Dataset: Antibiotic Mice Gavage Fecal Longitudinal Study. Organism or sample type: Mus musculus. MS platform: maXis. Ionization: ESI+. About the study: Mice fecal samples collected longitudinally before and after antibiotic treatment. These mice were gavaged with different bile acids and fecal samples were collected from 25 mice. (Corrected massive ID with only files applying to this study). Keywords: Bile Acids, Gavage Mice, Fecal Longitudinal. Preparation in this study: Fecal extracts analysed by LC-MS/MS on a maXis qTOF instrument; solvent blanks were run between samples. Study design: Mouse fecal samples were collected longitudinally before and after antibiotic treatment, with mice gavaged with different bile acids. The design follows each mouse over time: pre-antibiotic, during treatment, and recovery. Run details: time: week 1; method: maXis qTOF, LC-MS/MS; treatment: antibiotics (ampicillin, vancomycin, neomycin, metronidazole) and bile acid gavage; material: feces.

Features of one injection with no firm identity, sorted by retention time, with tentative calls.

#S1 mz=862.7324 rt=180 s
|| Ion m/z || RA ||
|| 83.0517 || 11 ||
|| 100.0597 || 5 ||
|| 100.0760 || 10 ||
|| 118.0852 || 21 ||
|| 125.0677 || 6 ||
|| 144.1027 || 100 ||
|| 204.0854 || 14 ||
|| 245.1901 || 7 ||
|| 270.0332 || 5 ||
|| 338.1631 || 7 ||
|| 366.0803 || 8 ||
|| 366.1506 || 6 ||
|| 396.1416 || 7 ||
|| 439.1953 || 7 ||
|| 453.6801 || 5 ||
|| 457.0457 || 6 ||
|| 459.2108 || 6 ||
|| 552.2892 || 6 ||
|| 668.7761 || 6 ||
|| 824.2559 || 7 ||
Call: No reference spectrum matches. No formula scored well. By mass alone: 118.0852 C5H12NO2+, 100.0760 C5H10NO+.

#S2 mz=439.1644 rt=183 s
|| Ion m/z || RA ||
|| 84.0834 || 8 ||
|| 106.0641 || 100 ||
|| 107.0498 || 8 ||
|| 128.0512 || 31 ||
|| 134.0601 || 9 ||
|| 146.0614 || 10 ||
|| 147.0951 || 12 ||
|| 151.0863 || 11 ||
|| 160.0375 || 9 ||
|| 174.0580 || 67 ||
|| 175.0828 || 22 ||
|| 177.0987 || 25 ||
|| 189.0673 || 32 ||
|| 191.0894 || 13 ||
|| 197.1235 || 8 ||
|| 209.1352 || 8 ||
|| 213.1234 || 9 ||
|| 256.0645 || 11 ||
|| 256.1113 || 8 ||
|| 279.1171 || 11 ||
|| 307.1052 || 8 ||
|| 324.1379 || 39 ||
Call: C19H27N4O6S+; most likely C19H26N4O6S as [M+H]+. No structure assigned. Likely class: Carboxylic acids and derivatives. This scan alone may not settle the call.

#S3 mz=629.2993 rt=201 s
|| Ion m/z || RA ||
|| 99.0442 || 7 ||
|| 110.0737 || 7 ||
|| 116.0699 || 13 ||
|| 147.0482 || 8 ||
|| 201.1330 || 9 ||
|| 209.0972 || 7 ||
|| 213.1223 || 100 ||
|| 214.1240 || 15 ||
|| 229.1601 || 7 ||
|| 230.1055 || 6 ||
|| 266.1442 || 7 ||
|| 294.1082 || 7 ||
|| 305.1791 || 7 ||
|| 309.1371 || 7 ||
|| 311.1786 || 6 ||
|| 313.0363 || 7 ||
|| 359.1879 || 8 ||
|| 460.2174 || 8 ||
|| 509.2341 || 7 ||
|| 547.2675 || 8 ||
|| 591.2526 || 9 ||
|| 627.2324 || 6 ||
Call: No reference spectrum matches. No formula scored well. By mass alone: 116.0699 C5H10NO2+, 99.0442 C5H7O2+.

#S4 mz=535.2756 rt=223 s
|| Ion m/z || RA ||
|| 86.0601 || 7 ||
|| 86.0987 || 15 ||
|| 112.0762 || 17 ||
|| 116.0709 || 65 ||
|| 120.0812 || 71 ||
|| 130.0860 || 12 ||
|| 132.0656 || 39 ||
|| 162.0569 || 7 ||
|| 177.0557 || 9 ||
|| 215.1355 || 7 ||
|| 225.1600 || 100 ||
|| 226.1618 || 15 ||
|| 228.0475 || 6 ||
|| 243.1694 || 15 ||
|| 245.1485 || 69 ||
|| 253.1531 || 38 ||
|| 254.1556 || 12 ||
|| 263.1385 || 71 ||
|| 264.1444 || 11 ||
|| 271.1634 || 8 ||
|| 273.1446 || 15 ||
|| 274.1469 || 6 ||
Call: C26H39N4O8+; most likely C26H38N4O8 as [M+H]+. No structure assigned. Likely class: Polypeptides.

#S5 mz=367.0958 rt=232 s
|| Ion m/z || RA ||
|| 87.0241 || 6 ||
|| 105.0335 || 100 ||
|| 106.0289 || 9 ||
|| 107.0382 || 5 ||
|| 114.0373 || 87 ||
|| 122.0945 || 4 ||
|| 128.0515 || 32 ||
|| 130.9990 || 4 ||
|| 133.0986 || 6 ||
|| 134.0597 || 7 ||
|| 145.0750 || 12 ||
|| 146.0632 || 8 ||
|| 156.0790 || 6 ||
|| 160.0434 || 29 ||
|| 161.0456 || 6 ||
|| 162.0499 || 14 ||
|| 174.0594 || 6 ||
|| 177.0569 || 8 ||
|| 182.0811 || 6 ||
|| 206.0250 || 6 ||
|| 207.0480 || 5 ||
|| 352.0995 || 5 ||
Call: Assigned ions: 146.0632 C6H12NOS+, 145.0750 C9H9N2+, 128.0515 C6H10NS+, 114.0373 C5H8NS+, 106.0289 C6H4NO+, 105.0335 C7H5O+. C16H19N2O6S+; most likely C16H18N2O6S as [M+H]+. No structure assigned.
Candidates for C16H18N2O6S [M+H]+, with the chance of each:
  CC1(C)SC(C(NC(=O)C(=O)c2ccccc2)C(=O)O)NC1C(=O)O (in silico) 0.09
  4-Hydroxypenicillin V, CC1(C)SC2C(NC(=O)COc3ccc(O)cc3)C(=O)N2C1C(=O)O 0.03
  something else 0.88

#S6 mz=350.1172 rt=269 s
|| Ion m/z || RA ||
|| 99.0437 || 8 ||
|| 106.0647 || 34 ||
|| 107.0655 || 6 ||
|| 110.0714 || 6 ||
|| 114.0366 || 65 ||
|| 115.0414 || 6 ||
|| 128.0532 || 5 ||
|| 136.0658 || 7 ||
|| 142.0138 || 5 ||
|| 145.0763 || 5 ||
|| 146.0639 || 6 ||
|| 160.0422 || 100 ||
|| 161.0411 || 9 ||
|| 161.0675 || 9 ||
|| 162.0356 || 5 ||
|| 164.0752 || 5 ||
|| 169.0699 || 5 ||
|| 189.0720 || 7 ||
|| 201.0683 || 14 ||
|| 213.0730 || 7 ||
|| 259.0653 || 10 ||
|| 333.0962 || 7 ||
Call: [M+H]+ of C16H19N3O4S; probably Ampicillin, CC1(C)SC2C(NC(=O)C(N)c3ccccc3)C(=O)N2C1C(=O)O or a near isomer. Likely class: Lactams.
Candidates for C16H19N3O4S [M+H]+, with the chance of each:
  Ampicillin, CC1(C)SC2C(NC(=O)C(N)c3ccccc3)C(=O)N2C1C(=O)O 0.85
  something else 0.15

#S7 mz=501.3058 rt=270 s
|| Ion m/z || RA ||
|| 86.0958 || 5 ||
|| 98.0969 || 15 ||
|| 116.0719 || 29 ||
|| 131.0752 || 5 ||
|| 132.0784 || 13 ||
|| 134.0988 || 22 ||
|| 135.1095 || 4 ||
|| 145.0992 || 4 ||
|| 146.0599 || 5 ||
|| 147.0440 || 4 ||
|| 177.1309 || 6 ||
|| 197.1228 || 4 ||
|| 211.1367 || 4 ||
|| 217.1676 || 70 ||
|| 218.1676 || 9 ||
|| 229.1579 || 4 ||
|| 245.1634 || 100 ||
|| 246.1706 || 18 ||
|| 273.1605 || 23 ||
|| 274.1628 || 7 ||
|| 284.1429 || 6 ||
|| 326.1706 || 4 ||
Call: C27H41N4O5+; most likely C27H40N4O5 as [M+H]+. No structure assigned. This scan alone may not settle the call.

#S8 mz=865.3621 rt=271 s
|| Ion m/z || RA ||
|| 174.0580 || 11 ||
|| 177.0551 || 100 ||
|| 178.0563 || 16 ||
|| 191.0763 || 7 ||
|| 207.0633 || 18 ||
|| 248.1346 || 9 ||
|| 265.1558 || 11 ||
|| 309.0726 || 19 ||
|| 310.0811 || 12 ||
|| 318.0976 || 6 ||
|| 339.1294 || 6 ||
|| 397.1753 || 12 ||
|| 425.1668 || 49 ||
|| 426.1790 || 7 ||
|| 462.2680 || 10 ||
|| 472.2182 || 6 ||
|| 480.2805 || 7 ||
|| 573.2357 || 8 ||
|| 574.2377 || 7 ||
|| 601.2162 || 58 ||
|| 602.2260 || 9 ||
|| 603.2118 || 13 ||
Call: Ion formula probably C46H57O16+. This scan alone may not settle the call.
